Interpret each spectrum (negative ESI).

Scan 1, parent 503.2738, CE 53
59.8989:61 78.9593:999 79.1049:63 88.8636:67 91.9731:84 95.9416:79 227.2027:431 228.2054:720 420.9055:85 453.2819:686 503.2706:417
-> Likely the lipid LPC 14:0 (C22H46NO7P, [M+Cl]-). What was isolated is the M+1 isotope of that ion. Confidence 0.84. Retention time: 9.4 min.

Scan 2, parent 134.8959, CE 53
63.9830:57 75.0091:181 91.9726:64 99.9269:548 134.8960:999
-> Reads as inorganic or metal-containing ion. Confidence 0.80. Retention time: 9.7 min.

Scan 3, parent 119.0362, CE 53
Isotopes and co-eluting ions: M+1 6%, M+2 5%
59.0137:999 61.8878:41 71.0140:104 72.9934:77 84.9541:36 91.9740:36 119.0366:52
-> Tentative composition C5H3N4-. This ion alone may not settle the call. Much of the strong signal is not assigned to this ion. Retention time: 9.6 min.

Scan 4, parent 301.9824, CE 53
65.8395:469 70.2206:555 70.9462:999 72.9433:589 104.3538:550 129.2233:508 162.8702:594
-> Reads as inorganic or metal-containing ion. This scan alone may not settle the call. Confidence 0.78. Retention time: 9.8 min.

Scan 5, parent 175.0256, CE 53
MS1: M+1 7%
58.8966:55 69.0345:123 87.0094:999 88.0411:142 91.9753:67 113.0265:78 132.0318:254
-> The ion at 87.0094 would be the monomer if this is a proton-bound dimer. Retention time: 9.4 min.

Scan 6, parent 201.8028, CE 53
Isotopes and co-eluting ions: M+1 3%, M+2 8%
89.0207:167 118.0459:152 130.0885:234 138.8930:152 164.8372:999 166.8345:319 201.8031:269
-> Reads as inorganic or metal-containing ion. Confidence 0.80. Retention time: 9.5 min.

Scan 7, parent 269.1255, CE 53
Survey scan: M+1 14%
58.0296:91[C2H4NO-] 67.0301:356[C3H3N2-] 96.0215:53[C3H2N3O-] 97.0291:21 112.0531:999 112.0895:76 131.0842:40 183.1259:225[C8H15N4O- loss of C3H2O3] 186.8141:23 207.1256:38 209.1057:127[C9H13N4O2- loss of C2H4O2] 225.1372:36 227.1158:52[C9H15N4O3- loss of C2H2O] 228.2406:22 251.1145:53 251.2292:24 269.1258:669[precursor]
-> Tentative composition C11H17N4O4-. Class: Carboxylic acids and derivatives. Confidence 0.81. Retention time: 9.4 min.

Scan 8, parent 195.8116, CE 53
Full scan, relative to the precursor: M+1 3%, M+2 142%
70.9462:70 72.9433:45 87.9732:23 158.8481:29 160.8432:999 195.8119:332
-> Reads as inorganic or metal-containing ion. Confidence 0.80. Retention time: 9.7 min.

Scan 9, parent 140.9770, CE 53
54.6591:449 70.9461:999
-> Reads as inorganic or metal-containing ion. This scan alone may not settle the call. Confidence 0.78. Retention time: 9.4 min.

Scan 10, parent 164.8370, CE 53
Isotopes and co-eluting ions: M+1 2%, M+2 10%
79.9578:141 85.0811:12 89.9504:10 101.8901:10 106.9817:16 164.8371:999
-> Reads as inorganic or metal-containing ion. Confidence 0.65. Retention time: 9.7 min.

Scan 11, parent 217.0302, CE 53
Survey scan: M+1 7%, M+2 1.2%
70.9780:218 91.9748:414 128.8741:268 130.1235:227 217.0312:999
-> Reads as inorganic or metal-containing ion. Confidence 0.65. Retention time: 9.6 min.

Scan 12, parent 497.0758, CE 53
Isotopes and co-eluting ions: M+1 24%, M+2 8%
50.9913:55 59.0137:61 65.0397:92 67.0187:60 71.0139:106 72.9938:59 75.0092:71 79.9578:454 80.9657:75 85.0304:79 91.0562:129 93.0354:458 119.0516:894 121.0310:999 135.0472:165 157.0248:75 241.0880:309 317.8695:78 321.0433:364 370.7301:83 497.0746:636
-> No annotation. Retention time: 9.6 min.

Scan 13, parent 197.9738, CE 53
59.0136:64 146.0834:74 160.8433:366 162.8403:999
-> Reads as inorganic or metal-containing ion. Confidence 0.80. The spectrum may be mixed. Retention time: 9.5 min.

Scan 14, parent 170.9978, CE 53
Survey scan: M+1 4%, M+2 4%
59.0136:147[C2H3O2-] 79.9578:105 89.0250:27 96.9611:999[HO4S- loss of C3H6O2] 170.9979:543[precursor]
-> Tentative composition C3H7O6S-. Confidence 0.82. Retention time: 9.3 min.

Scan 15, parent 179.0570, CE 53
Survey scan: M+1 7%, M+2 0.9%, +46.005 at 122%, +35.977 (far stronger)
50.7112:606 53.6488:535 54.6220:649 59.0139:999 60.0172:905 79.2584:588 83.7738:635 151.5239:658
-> Tentative composition C7H7N4O2-. This scan alone may not settle the call. Much of the strong signal is not assigned to this ion. Retention time: 9.6 min.

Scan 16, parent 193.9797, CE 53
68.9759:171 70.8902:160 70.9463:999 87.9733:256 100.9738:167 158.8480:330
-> Reads as inorganic or metal-containing ion. Confidence 0.80. Retention time: 9.5 min.

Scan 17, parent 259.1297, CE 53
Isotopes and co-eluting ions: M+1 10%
82.0303:46[C4H4NO-] 128.0368:557 130.0887:999[C6H12NO2-] 179.8727:48 197.1314:79 241.1203:168[C11H17N2O4- loss of H2O] 259.1301:184[precursor]
-> Ion formula C11H19N2O5-; adduct and structure open. Class: Carboxylic acids and derivatives. This scan alone may not settle the call. Confidence 0.97. Retention time: 9.6 min.

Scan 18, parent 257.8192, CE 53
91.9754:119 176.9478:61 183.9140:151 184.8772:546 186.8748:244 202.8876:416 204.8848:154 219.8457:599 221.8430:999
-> Reads as inorganic or metal-containing ion. Confidence 0.80. Retention time: 9.4 min.

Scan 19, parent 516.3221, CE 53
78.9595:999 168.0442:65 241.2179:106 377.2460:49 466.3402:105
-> Tentative formulas, best first: C24H52ClNO6P- (72% of fragment height). The spectrum may be mixed. Retention time: 9.4 min.

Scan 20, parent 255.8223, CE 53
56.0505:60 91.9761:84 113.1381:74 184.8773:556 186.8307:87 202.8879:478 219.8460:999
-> Reads as inorganic or metal-containing ion. Confidence 0.80. Retention time: 9.4 min.

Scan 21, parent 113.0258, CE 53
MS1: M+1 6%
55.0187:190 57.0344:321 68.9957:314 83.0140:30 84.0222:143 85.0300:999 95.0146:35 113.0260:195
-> Unassigned. Retention time: 9.6 min.

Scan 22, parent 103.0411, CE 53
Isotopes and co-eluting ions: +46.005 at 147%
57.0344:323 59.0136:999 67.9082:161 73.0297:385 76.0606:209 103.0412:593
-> Not annotated. Retention time: 9.6 min.

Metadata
Organism or sample type: Rattus norvegicus
MS platform: Thermo Q Exactive Orbitrap
Sample metadata: health: chronic social isolation (depression model); treatment: vehicle (saline); material: serum; time: 3 weeks treatment; group: Chronic social isolation; chromatography: HILIC; SeQuant ZIC-HILIC (150 x 2.1mm,5um)
Dataset: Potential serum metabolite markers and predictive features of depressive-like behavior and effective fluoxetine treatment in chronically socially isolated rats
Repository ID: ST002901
